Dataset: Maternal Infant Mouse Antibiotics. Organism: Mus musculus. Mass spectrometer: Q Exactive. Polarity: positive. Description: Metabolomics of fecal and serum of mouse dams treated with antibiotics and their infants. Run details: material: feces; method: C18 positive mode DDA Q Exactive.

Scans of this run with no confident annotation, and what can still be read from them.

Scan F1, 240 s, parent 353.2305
60.0813 27
72.0811 34
81.0701 22 C6H9+
85.0287 373 C4H5O2+
93.0702 17 C7H9+
95.0857 28 C7H11+
109.1014 19 C8H13+
119.0858 15 C9H11+
121.1013 14
123.0805 25 C8H11O+
123.1169 16 C9H15+
133.1013 17 C10H13+
135.1170 15
147.1170 17 C11H15+
149.1326 24 C11H17+
159.1169 21 C12H15+
175.1481 28 C13H19+
179.0342 133
197.0446 32
295.1910 39
299.0923 29
353.2305 999 C18H34NaO5+ (precursor)
Result: Likely formula C18H34O5 ([M+Na]+, ion C18H34NaO5+).

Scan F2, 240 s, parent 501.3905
60.0813 466 C3H10N+
62.0605 880 C2H8NO+
81.0702 440 C6H9+
85.0287 999 C4H5O2+
93.0700 316 C7H9+
95.0857 438 C7H11+
107.0857 234 C8H11+
109.1013 295 C8H13+
116.0707 193 C5H10NO2+
118.0865 382 C5H12NO2+
121.1015 348 C9H13+
123.1171 211 C9H15+
133.1013 229 C10H13+
135.1170 261 C10H15+
149.1328 198 C11H17+
159.1172 190 C12H15+
170.1001 454
277.2164 319
303.1376 294
322.2750 241 C20H36NO2+
340.2852 437 C20H38NO3+
501.3907 696 C27H53N2O6+ (precursor)
Result: Likely formula C27H52N2O6 ([M+H]+, ion C27H53N2O6+).

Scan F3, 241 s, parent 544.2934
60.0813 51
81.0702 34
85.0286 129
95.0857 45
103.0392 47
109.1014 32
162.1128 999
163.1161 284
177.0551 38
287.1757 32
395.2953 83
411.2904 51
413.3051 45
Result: Low-mass fragments fit 162.1128 C7H16NO3+, 85.0286 C4H5O2+, 60.0813 C3H10N+.

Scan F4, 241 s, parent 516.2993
70.0655 214 C4H8N+
81.0702 160 C6H9+
85.0287 198 C4H5O2+
93.0701 124 C7H9+
95.0857 230 C7H11+
105.0700 118 C8H9+
107.0857 150 C8H11+
109.1014 200 C8H13+
113.0963 121 C7H13O+
116.0708 173 C5H10NO2+
121.1013 209 C9H13+
133.1015 125 C10H13+
135.1171 192 C10H15+
145.1015 118 C11H13+
147.1170 107 C11H15+
213.1237 420
305.2119 123 C19H29O3+
342.3008 121 C20H40NO3+
365.2842 181
383.2950 999
384.2991 323
436.3421 245 C26H46NO4+ loss of SO3
Result: Tentative composition C26H46NO7S+. A better scan would help confirm this.

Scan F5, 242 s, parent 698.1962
59.0497 73 C3H7O+
81.0702 39
89.0600 66
95.0857 40
105.0337 124 C7H5O+
106.0654 999 C7H8N+
107.0687 81
114.0375 220 C5H8NS+
126.0221 97 C2H8NO3S+
147.1171 38
160.0430 733 C6H10NO2S+
162.0552 70 C9H8NO2+
165.0913 589 C10H13O2+
166.0945 74
167.0705 152 C9H11O3+
174.0551 38
189.0694 62
190.0504 39
192.0479 43 C10H10NOS+
205.1227 42 C13H17O2+
295.1082 92
350.1171 41
Result: Tentative composition C32H36N5O9S2+.

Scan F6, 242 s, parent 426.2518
67.0547 342 C5H7+
69.0703 277 C5H9+
81.0702 462 C6H9+
93.0701 339 C7H9+
95.0857 408 C7H11+
107.0857 244 C8H11+
109.1014 456 C8H13+
119.0858 220 C9H11+
121.1014 295 C9H13+
125.0963 206 C8H13O+
133.1015 267 C10H13+
135.1171 260 C10H15+
139.1120 259 C9H15O+
165.0913 210 C10H13O2+
231.2113 348 C17H27+
249.2217 298 C17H29O+
277.2167 999 C18H29O2+
295.2274 461 C18H31O3+
309.2429 228
359.1896 371 C18H31O5S+ loss of CH9NO2
377.1999 754 C18H33O6S+ loss of CH7NO
378.2033 249
Result: Likely formula C19H36O7S ([M+NH4]+, ion C19H40NO7S+).

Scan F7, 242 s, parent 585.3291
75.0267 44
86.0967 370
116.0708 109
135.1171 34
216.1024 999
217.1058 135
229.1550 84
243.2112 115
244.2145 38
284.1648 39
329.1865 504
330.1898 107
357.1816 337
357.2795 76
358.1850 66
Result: Low-mass fragments fit 116.0708 C5H10NO2+, 86.0967 C5H12N+. Ranked ion formulas (unconfirmed): C31H45N4O7+ 0.33.

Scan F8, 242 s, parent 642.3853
81.0702 286 C6H9+
95.0857 303 C7H11+
97.1014 231 C7H13+
107.0857 287 C8H11+
109.1014 170 C8H13+
141.0184 262 C6H5O4+
145.1015 210 C11H13+
147.0444 215 C9H7O2+
147.1173 212 C11H15+
159.1171 166 C12H15+
181.1229 215 C11H17O2+
209.1537 300 C13H21O2+
211.1483 345 C16H19+
215.1798 168 C16H23+
229.1591 174 C16H21O+
253.1957 346 C19H25+
377.2841 242
395.2953 999
396.2989 315
413.3058 900 C27H41O3+
414.3096 287
431.3158 166 C27H43O4+
Result: Likely formula C33H52O11 ([M+NH4]+, ion C33H56NO11+). Class: Steroids and steroid derivatives. A better scan would help confirm this.

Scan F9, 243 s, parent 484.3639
60.0814 95 C3H10N+
67.0547 83 C5H7+
81.0702 129 C6H9+
84.0811 214 C5H10N+
85.0287 199 C4H5O2+
85.0650 152 C5H9O+
93.0701 80 C7H9+
95.0858 189 C7H11+
98.9843 92
107.0857 84 C8H11+
109.1014 110 C8H13+
121.1014 108 C9H13+
135.1173 98 C10H15+
141.0911 98 C8H13O2+
147.1172 87 C11H15+
159.1171 90 C12H15+
162.1128 999 C7H16NO3+
163.1163 222
253.1958 145 C19H25+
255.2114 250 C19H27+
395.2954 124 C27H39O2+ loss of H11NO4
413.3059 203 C27H41O3+ loss of H9NO3
Result: Tentative composition C27H50NO6+.

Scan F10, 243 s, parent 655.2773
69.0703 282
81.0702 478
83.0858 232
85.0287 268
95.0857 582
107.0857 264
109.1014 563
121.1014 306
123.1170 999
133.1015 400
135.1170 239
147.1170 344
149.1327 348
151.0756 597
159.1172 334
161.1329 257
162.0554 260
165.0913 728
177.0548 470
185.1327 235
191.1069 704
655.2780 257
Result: Low-mass fragments fit 165.0913 C10H13O2+, 161.1329 C12H17+, 159.1172 C12H15+, 151.0756 C9H11O2+, 149.1327 C11H17+, 147.1170 C11H15+, 135.1170 C10H15+, 133.1015 C10H13+, 123.1170 C9H15+, 121.1014 C9H13+, 109.1014 C8H13+, 107.0857 C8H11+, 95.0857 C7H11+, 85.0287 C4H5O2+, 83.0858 C6H11+, 81.0702 C6H9+, 69.0703 C5H9+. Ranked ion formulas (unconfirmed): C36H39N4O8+ 0.20; C35H43O12+ 0.20; C23H47N2O19+ 0.18.

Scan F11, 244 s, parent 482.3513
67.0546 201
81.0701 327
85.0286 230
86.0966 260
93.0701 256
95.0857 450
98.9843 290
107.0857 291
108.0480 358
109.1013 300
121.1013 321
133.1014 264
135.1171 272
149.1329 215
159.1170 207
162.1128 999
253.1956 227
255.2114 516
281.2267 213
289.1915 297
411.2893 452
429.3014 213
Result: Low-mass fragments fit 162.1128 C7H16NO3+, 159.1170 C12H15+, 149.1329 C11H17+, 135.1171 C10H15+, 133.1014 C10H13+, 121.1013 C9H13+, 109.1013 C8H13+, 107.0857 C8H11+, 95.0857 C7H11+, 93.0701 C7H9+, 86.0966 C5H12N+, 85.0286 C4H5O2+, 81.0701 C6H9+, 67.0546 C5H7+.

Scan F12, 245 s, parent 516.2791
81.0702 59 C6H9+
85.0286 52 C4H5O2+
95.0857 78 C7H11+
109.1013 35
121.1014 46 C9H13+
123.0443 730 C7H7O2+
124.0476 50
135.1171 34
141.0185 34
147.0443 112 C9H7O2+
163.0757 54 C10H11O2+
228.0477 47
277.2166 38
305.2116 999 C19H29O3+
306.2151 202
323.2222 428 C19H31O4+
324.2254 90
329.2115 61
365.2848 38
381.2079 40 C24H29O4+
383.2945 87
393.1273 108
Result: Likely formula C25H38O10 ([M+NH4]+, ion C25H42NO10+). A better scan would help confirm this.

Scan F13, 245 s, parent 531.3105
60.0813 149 C3H10N+
67.0547 80 C5H7+
69.0703 83 C5H9+
81.0701 186 C6H9+
85.0286 999 C4H5O2+
93.0700 85 C7H9+
95.0857 177 C7H11+
105.0701 69 C8H9+
107.0857 158 C8H11+
109.1015 283 C8H13+
119.0857 86 C9H11+
122.0272 98 C3H8NO2S+
130.0499 76 C5H8NO3+
130.0866 83 C6H12NO2+
133.1014 96 C10H13+
179.0343 138 C9H7O4+
299.0912 73 C9H19N2O7S+
309.2061 133 C18H29O4+
381.3160 100
397.3108 145
398.3148 73
531.3104 89 C26H47N2O7S+ (precursor)
Result: Tentative composition C26H47N2O7S+. This ion alone may not settle the call.

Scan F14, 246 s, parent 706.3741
95.0855 104 C7H11+
107.0855 85 C8H11+
126.0222 885 C2H8NO3S+
133.1015 87 C10H13+
145.1016 108 C11H13+
146.0603 999 C9H8NO+
147.1170 112 C11H15+
159.1169 172 C12H15+
174.0552 583 C10H8NO2+
192.0657 872 C10H10NO3+
199.1483 189 C15H19+
208.0641 189 C7H14NO4S+
209.1328 450
213.1640 121 C16H21+
227.1433 322 C16H19O+
227.1799 97 C17H23+
319.2426 361
320.2459 101
337.2529 640
338.2565 166
462.2676 519 C26H40NO4S+
463.2711 212
Result: Tentative composition C36H56N3O9S+.

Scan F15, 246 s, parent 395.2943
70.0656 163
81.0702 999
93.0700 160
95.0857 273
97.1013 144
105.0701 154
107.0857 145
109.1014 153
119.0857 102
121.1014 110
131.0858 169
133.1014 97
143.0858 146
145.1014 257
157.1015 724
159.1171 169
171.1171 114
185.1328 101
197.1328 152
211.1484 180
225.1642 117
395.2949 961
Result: Low-mass fragments fit 171.1171 C13H15+, 159.1171 C12H15+, 157.1015 C12H13+, 145.1014 C11H13+, 143.0858 C11H11+, 133.1014 C10H13+, 131.0858 C10H11+, 121.1014 C9H13+, 119.0857 C9H11+, 109.1014 C8H13+, 107.0857 C8H11+, 105.0701 C8H9+, 97.1013 C7H13+, 95.0857 C7H11+, 93.0700 C7H9+, 81.0702 C6H9+, 70.0656 C4H8N+.

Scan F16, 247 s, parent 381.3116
67.0547 125 C5H7+
69.0703 81 C5H9+
70.0656 293 C4H8N+
72.0812 941 C4H10N+
81.0701 199 C6H9+
93.0701 96 C7H9+
95.0857 182 C7H11+
109.1013 98 C8H13+
119.0858 99 C9H11+
121.1013 92 C9H13+
126.0916 246 C7H12NO+
133.1014 107 C10H13+
136.1124 100 C9H14N+
231.2111 89 C17H27+
259.2061 121
330.2796 84
346.2749 221 C22H36NO2+ loss of H2O + NH3
348.2902 446
363.3011 524 C22H39N2O2+ loss of H2O
364.3047 142
365.3168 999
381.3118 267 C22H41N2O3+ (precursor)
Result: Ion formula C22H41N2O3+; adduct and structure open.

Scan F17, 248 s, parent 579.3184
70.0656 74 C4H8N+
86.0966 322 C5H12N+
116.0708 781 C5H10NO2+
120.0810 481 C8H10N+
126.1279 74 C8H16N+
158.0968 109 C11H12N+
160.0760 40 C10H10NO+
160.1126 46 C11H14N+
169.1338 188 C9H17N2O+
176.1073 340 C11H14NO+
177.1107 40
188.1436 175 C13H18N+
203.1179 71 C12H15N2O+
245.1652 246 C15H21N2O+
246.1685 38
263.1394 566 C14H19N2O3+
264.1429 75
273.1599 89 C16H21N2O2+
289.1915 999 C17H25N2O2+
290.1949 200
317.1864 429 C18H25N2O3+
318.1902 86
Result: Likely formula C32H42N4O6 ([M+H]+, ion C32H43N4O6+).

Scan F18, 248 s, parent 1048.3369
106.0653 999 C7H8N+
107.0687 62
114.0375 38
146.0602 42 C9H8NO+
160.0430 160 C6H10NO2S+
163.0868 92 C9H11N2O+
173.0713 60 C10H9N2O+
191.0818 91
201.0661 103
208.1085 61
217.0645 74
251.1182 54
259.0719 57
333.0909 118
Result: [M+H]+ of C48H57N9O12S3; a weak lead is CC1(C)SC(C(NC(=O)C(N)c2ccccc2)C(=O)NC(C(=O)NC(C(=O)NC(C(=O)NC2C(=O)N3C2SC(C)(C)C3C(=O)O)c2ccccc2)C2NC(C(=O)O)C(C)(C)S2)c2ccccc2)NC1C(=O)O or something close to it.
Chance of each structure for C48H57N9O12S3 [M+H]+: CC1(C)SC(C(NC(=O)C(N)c2ccccc2)C(=O)NC(C(=O)NC(C(=O)NC(C(=O)NC2C(=O)N3C2SC(C)(C)C3C(=O)O)c2ccccc2)C2NC(C(=O)O)C(C)(C)S2)c2ccccc2)NC1C(=O)O, p=0.69; none of these, p=0.31

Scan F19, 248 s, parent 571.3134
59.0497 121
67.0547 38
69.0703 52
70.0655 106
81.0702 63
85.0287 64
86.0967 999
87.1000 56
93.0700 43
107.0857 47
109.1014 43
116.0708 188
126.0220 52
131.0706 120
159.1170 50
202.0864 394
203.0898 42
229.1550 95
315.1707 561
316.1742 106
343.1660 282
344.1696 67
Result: Low-mass fragments fit 131.0706 C6H11O3+, 116.0708 C5H10NO2+, 86.0967 C5H12N+, 85.0287 C4H5O2+, 81.0702 C6H9+, 70.0655 C4H8N+, 69.0703 C5H9+, 59.0497 C3H7O+. Ranked ion formulas (unconfirmed): C30H43N4O7+ 0.25.

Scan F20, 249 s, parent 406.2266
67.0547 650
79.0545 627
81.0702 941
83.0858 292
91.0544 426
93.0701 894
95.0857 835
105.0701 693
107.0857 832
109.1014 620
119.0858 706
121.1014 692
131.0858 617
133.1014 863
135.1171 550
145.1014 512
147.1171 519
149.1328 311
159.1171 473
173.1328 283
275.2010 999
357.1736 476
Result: Ranked ion formulas (unconfirmed): C19H36NO6S+ 0.53. If C19H36NO6S+: fragment formulas: 357.1736 C18H29O5S+, 275.2010 C18H27O2+, 173.1328 C13H17+, 159.1171 C12H15+, 149.1328 C11H17+, 147.1171 C11H15+, 145.1014 C11H13+, 135.1171 C10H15+, 133.1014 C10H13+, 131.0858 C10H11+, 121.1014 C9H13+, 119.0858 C9H11+, 109.1014 C8H13+, 107.0857 C8H11+, 105.0701 C8H9+, 95.0857 C7H11+, 93.0701 C7H9+, 91.0544 C7H7+, 83.0858 C6H11+, 81.0702 C6H9+, 79.0545 C6H7+, 67.0547 C5H7+.

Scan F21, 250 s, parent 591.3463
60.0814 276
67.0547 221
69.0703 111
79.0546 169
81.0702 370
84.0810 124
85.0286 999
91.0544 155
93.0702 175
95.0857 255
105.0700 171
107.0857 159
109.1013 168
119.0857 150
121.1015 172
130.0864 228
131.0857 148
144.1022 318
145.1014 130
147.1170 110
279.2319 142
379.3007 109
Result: Low-mass fragments fit 147.1170 C11H15+, 145.1014 C11H13+, 144.1022 C7H14NO2+, 131.0857 C10H11+, 130.0864 C6H12NO2+, 121.1015 C9H13+, 119.0857 C9H11+, 109.1013 C8H13+, 107.0857 C8H11+, 105.0700 C8H9+, 95.0857 C7H11+, 93.0702 C7H9+, 91.0544 C7H7+, 85.0286 C4H5O2+, 84.0810 C5H10N+, 81.0702 C6H9+, 79.0546 C6H7+, 69.0703 C5H9+, 67.0547 C5H7+, 60.0814 C3H10N+. Ranked ion formulas (unconfirmed): C32H51N2O6S+ 0.11.

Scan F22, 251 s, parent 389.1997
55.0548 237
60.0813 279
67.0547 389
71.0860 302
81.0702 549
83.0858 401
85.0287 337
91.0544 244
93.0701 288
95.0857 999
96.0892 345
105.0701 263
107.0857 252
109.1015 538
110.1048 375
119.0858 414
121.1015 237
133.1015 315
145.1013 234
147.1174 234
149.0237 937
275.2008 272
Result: Low-mass fragments fit 147.1174 C11H15+, 145.1013 C11H13+, 133.1015 C10H13+, 121.1015 C9H13+, 119.0858 C9H11+, 109.1015 C8H13+, 107.0857 C8H11+, 105.0701 C8H9+, 95.0857 C7H11+, 93.0701 C7H9+, 91.0544 C7H7+, 85.0287 C4H5O2+, 83.0858 C6H11+, 81.0702 C6H9+, 71.0860 C5H11+, 67.0547 C5H7+, 60.0813 C3H10N+. Ranked ion formulas (unconfirmed): C22H30ClN2O2+ 0.48.
